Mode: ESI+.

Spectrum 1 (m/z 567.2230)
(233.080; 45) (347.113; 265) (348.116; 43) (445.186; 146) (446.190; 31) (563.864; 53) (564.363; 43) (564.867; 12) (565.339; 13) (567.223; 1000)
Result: Likely formula C29H36O10 ([M+Na]+, ion C29H36NaO10+). A better scan would help confirm this. Observed at 419 s.

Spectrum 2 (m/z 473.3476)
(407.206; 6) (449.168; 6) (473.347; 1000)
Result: Ion formula probably C24H50NaO7+. A better scan would help confirm this. Observed at 419 s.

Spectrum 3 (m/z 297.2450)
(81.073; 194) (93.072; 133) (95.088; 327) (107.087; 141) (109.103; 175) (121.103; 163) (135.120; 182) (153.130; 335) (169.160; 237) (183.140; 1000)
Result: Ion formula C18H33O3+; adduct and structure open. A better scan would help confirm this. Observed at 420 s.
Peak formulas, by exact mass: 95.088 C7H11+ | 107.087 C8H11+ | 109.103 C8H13+ | 121.103 C9H13+ | 169.160 C11H21O+ | 183.140 C11H19O2+

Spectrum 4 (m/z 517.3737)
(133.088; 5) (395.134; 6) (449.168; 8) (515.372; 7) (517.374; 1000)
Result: Ion formula probably C26H54NaO8+. A better scan would help confirm this. Observed at 421 s.

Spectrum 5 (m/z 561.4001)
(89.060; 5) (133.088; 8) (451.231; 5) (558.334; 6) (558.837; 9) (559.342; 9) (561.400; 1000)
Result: Ion formula probably C28H58NaO9+. A better scan would help confirm this. Observed at 421 s.

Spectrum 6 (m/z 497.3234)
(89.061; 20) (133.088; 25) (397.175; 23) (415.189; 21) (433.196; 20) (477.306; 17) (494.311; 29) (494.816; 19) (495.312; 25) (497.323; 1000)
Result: Low-mass fragments fit 89.061 C4H9O2+. Possible markers: 89.061 (polyethylene glycol unit). Formula: undetermined. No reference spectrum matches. Observed at 423 s.

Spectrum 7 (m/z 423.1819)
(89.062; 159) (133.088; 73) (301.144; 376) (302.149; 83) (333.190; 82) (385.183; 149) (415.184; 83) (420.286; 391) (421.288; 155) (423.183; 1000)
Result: Ion formula probably C23H28NaO6+. A better scan would help confirm this. Observed at 428 s.

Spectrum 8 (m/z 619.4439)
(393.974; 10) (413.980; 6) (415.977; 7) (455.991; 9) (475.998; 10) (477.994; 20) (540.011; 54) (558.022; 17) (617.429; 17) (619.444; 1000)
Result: Ion formula probably C31H64NaO10+. Another ion of the same compound would help confirm this. Observed at 428 s.

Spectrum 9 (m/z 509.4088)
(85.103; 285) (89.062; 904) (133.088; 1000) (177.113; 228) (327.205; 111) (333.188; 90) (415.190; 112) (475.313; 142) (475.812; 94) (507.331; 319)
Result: Ion formula probably C27H57O8+. Observed at 434 s.
Peak formulas, by exact mass: 85.103 C6H13+ | 327.205 C14H31O8+
Possible structures for C27H56O8 [M+H]+ (probability): 0.21 CCCCCCCCCCCCCOCCOCCOCCOCCOCCOCCOCCO | 0.04 CC(C)CCCCCCCCCCOCCOCCOCCOCCOCCOCCOCCO | 0.75 not listed

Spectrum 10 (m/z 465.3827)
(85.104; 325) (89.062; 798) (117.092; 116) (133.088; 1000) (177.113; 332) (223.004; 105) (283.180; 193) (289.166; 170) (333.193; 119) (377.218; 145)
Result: Ion formula C25H53O7+; adduct and structure open. A better scan would help confirm this. Much of the strong signal is not assigned to this ion. Observed at 435 s.

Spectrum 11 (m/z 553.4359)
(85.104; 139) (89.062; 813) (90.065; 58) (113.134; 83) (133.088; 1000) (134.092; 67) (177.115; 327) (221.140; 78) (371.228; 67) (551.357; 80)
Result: Ion formula C29H61O9+; adduct and structure open. A better scan would help confirm this. Much of the strong signal is not assigned to this ion. Observed at 436 s.

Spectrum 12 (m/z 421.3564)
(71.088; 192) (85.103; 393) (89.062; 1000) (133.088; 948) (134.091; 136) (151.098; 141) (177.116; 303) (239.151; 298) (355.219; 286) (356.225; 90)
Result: Ion formula probably C23H49O6+. This spectrum alone may not be enough to confirm it. Much of the strong signal is not assigned to this ion. Observed at 437 s.

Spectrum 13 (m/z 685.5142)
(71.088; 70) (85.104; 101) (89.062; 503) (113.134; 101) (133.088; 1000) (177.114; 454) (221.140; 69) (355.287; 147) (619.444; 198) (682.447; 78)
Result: Low-mass fragments fit 113.134 C8H17+. Formula: undetermined. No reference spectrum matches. Observed at 440 s.

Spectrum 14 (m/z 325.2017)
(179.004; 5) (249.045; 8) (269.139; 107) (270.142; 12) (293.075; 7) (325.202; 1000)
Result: Neutral losses: C4H8 to 269.139. Tentative formulas, best first: C18H29O5+ 0.11. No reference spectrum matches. Observed at 441 s.

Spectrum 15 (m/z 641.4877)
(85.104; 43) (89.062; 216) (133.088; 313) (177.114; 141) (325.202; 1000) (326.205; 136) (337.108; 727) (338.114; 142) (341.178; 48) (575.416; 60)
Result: Ion formula C33H69O11+; adduct and structure open. A better scan would help confirm this. Observed at 442 s.

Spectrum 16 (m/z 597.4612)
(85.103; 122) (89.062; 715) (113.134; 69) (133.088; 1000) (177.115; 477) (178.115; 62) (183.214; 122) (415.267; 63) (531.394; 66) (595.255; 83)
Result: Ion formula probably C31H65O10+. A better scan would help confirm this. Much of the strong signal is not assigned to this ion. Observed at 442 s.

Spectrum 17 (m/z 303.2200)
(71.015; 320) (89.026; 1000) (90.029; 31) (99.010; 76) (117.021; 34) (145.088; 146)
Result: Ion formula probably C16H31O5+. A better scan would help confirm this. Much of the strong signal is not assigned to this ion. Observed at 443 s.

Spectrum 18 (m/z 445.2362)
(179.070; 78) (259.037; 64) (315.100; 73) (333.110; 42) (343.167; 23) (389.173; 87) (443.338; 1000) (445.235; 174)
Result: Ion formula probably C20H39NaO7P+. A better scan would help confirm this. Much of the strong signal is not assigned to this ion. Observed at 446 s.

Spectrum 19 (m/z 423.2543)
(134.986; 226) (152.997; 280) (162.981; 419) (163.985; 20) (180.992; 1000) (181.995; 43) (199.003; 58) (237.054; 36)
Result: Tentatively dibutyl 2-dibutoxyphosphorylbutanedioate, CCCCOC(=O)CC(C(=O)OCCCC)P(=O)(OCCCC)OCCCC (C20H39O7P, [M+H]+). A better scan would help confirm this. Observed at 446 s.
Peak formulas, by exact mass: 134.986 C3H4O4P+ | 152.997 C3H6O5P+ | 180.992 C4H6O6P+
Possible structures for C20H39O7P [M+H]+ (probability): 0.57 dibutyl 2-dibutoxyphosphorylbutanedioate, CCCCOC(=O)CC(C(=O)OCCCC)P(=O)(OCCCC)OCCCC | 0.43 not listed

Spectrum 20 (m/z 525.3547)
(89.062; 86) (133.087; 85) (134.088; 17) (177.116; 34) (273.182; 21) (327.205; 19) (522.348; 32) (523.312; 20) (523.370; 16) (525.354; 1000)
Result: Formula: undetermined. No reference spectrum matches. Observed at 458 s.

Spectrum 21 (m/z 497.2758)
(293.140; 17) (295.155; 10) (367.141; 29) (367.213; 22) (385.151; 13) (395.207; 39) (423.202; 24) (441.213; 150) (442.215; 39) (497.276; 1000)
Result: Likely formula C28H43O4P ([M+Na]+, ion C28H43NaO4P+). Another ion of the same compound would help confirm this. Observed at 459 s.
Peak formulas, by exact mass: 367.141 C20H25NaO3P+ | 385.151 C20H27NaO4P+ | 441.213 C24H35NaO4P+ | 497.276 C28H43NaO4P+ (precursor)

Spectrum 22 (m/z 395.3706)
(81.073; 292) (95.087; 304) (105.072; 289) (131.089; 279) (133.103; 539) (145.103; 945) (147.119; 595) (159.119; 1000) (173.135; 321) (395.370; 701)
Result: Likely formula C29H50O2 ([M+H-2H2O]+, ion C29H47+). Class: Steroids and steroid derivatives. Observed at 460 s.
Peak formulas, by exact mass: 95.087 C7H11+ | 133.103 C10H13+ | 145.103 C11H13+ | 159.119 C12H15+ | 173.135 C13H17+ | 395.370 C29H47+ (precursor)

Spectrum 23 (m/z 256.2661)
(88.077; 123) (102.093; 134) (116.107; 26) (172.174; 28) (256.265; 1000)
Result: [M+H]+ of C16H33NO; a weak lead is Palmitamide, CCCCCCCCCCCCCCCC(N)=O or something close to it. Class: Fatty Acyls. Observed at 462 s.
Peak formulas, by exact mass: 88.077 C4H10NO+ | 102.093 C5H12NO+ | 116.107 C6H14NO+ | 256.265 C16H34NO+ (precursor)
Possible structures for C16H33NO [M+H]+ (probability): 0.49 Palmitamide, CCCCCCCCCCCCCCCC(N)=O | 0.05 N-methylpentadecanamide, CCCCCCCCCCCCCCC(=O)NC | 0.46 not listed

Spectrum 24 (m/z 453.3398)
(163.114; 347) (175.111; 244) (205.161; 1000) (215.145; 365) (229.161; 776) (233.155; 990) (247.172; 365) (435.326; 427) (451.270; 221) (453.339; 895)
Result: Ion formula C30H45O3+; adduct and structure open. A better scan would help confirm this. Observed at 465 s.
Peak formulas, by exact mass: 175.111 C12H15O+ | 215.145 C15H19O+ | 229.161 C16H21O+ | 233.155 C15H21O2+ | 247.172 C16H23O2+ | 435.326 C30H43O2+ | 453.339 C30H45O3+ (precursor)

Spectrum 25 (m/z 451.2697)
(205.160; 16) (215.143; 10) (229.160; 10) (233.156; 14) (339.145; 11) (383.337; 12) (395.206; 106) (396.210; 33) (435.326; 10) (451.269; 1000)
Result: Tentatively Laserpitin, CC=C(C)C(=O)OC1CC(C)(O)C(=O)C(OC(=O)C(C)=CC)C2(C)CCC(O)(C(C)C)C12 (C25H38O7, [M+H]+). A better scan would help confirm this. Observed at 467 s.
Peak formulas, by exact mass: 205.160 C14H21O+ | 215.143 C15H19O+ | 229.160 C16H21O+ | 233.156 C15H21O2+ | 339.145 C17H23O7+ | 395.206 C21H31O7+ | 451.269 C25H39O7+ (precursor)
Possible structures for C25H38O7 [M+H]+ (probability): 0.62 Laserpitin, CC=C(C)C(=O)OC1CC(C)(O)C(=O)C(OC(=O)C(C)=CC)C2(C)CCC(O)(C(C)C)C12 | 0.38 not listed

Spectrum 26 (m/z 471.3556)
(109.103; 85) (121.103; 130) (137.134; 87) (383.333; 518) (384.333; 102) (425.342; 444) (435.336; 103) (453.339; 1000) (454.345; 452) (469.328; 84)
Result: Neutral losses: 2 H2O to 435.336. Low-mass fragments fit 137.134 C10H17+, 121.103 C9H13+, 109.103 C8H13+. Formula: undetermined. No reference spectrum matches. Observed at 468 s.

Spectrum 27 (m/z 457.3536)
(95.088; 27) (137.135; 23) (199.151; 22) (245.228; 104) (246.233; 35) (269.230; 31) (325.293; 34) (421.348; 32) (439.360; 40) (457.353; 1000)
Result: Formula: undetermined. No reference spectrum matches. Observed at 470 s.

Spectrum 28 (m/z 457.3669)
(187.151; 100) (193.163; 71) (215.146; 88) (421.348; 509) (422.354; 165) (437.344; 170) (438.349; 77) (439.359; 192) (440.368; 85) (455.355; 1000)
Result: Ion formula probably C30H49O3+. A better scan would help confirm this. Observed at 478 s.

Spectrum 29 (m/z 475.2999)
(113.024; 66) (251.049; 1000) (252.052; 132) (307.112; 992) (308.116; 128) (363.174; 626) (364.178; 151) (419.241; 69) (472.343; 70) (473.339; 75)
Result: Likely formula C28H43O4P ([M+H]+, ion C28H44O4P+). Class: Organic phosphoric acids and derivatives. Observed at 479 s.
Peak formulas, by exact mass: 307.112 C16H20O4P+ | 363.174 C20H28O4P+
Possible structures for C28H43O4P [M+H]+ (probability): 0.30 bis(2,4-ditert-butylphenyl) hydrogen phosphate, CC(C)(C)c1ccc(OP(=O)(O)Oc2ccc(C(C)(C)C)cc2C(C)(C)C)c(C(C)(C)C)c1 | 0.07 bis(2,6-ditert-butylphenyl) hydrogen phosphate, CC(C)(C)c1cccc(C(C)(C)C)c1OP(=O)(O)Oc1c(C(C)(C)C)cccc1C(C)(C)C | 0.04 CC(C)(C)CC(C)(C)c1ccc(OP(=O)(O)Oc2ccc(C(C)(C)CC(C)(C)C)cc2)cc1 | 0.03 bis(3,5-ditert-butylphenyl) hydrogen phosphate, CC(C)(C)c1cc(OP(=O)(O)Oc2cc(C(C)(C)C)cc(C(C)(C)C)c2)cc(C(C)(C)C)c1 | 0.56 not listed

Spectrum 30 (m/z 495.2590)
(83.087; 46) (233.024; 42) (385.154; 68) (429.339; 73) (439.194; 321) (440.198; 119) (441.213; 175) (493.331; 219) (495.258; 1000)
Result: Neutral losses: C4H8 to 439.194. Low-mass fragments fit 83.087 C6H11+. Formula: undetermined. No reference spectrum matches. Observed at 480 s.

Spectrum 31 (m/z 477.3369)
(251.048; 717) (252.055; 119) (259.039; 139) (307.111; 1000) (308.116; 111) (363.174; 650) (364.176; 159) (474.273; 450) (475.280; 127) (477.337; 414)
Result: Ion formula probably C30H46NaO3+. Another ion of the same compound would help confirm this. Much of the strong signal is not assigned to this ion. Observed at 481 s.

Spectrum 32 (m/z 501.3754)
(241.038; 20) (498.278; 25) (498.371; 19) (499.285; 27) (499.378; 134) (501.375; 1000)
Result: Ion formula probably C28H53O7+. Another ion of the same compound would help confirm this. Observed at 484 s.

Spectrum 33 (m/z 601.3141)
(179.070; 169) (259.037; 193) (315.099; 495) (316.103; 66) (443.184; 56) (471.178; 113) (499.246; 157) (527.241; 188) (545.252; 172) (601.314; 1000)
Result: Likely formula C28H51O10P ([M+Na]+, ion C28H51NaO10P+). A better scan would help confirm this. Observed at 490 s.
Peak formulas, by exact mass: 471.178 C20H33NaO9P+ | 527.241 C24H41NaO9P+ | 545.252 C24H43NaO10P+ | 601.314 C28H51NaO10P+ (precursor)

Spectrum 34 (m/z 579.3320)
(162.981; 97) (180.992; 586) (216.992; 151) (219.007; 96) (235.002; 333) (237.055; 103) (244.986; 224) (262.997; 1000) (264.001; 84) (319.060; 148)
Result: Ion formula probably C28H52O10P+. A better scan would help confirm this. Observed at 491 s.

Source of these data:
Sample origin: Homo sapiens
Acquired on: maXis
Treatment: before probiotic supplement
Clinical group: pregnant
Material: rectal swab
Method: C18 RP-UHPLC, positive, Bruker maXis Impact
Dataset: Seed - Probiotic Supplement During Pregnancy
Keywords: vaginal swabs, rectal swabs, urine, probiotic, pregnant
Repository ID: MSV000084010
